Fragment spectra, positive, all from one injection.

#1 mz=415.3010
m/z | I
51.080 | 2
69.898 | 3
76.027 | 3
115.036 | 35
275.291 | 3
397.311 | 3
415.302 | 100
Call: Best ion formula, uncertain: C21H44NaO6+. This scan alone may not settle the call. Confidence 0.86. Retention 6.3 min.

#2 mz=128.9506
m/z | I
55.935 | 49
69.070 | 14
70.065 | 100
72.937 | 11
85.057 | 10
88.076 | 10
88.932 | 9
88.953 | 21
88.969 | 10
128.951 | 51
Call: Likely iron adduct ion: FeC2H3NO2+. This scan alone may not settle the call. Confidence 0.95. Retention 6.4 min.

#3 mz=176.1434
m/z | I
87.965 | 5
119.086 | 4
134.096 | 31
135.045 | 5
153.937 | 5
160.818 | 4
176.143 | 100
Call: Precursor loses C3H6 to 134.096. Composition C12H18N+; not identified further. This scan alone may not settle the call. Confidence 0.96. Retention 6.4 min.

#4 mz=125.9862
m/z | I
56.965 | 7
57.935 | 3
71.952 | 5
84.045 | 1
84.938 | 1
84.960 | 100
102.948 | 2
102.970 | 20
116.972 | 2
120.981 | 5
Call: Reads as inorganic or metal-containing ion. Confidence 0.80. Retention 6.4 min.

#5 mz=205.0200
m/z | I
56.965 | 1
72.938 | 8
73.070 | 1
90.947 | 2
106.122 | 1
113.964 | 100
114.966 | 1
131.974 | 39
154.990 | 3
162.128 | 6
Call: Reads as inorganic or metal-containing ion. Confidence 0.80. Retention 6.4 min.

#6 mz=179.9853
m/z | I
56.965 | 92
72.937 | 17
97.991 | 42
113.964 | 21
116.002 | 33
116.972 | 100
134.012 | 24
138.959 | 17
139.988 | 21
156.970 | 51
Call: Reads as inorganic or metal-containing ion. Confidence 0.80. Retention 6.5 min.

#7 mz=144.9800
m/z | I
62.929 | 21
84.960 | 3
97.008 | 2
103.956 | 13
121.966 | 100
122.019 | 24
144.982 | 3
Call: Reads as inorganic or metal-containing ion. Confidence 0.80. Retention 6.5 min.

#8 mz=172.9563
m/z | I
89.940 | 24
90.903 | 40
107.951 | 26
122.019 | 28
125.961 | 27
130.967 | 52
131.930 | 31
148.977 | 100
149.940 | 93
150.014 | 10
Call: Reads as inorganic or metal-containing ion. Confidence 0.80. Retention 6.5 min.

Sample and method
Source: Rattus
Instrument: Q Exactive
Preparation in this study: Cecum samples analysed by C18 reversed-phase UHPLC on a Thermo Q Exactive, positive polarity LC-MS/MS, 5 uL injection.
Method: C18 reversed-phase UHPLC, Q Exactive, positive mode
Material: cecum
Data set: SEED - Rat Cecum
Tags: SEED, CMI, rat, cecum
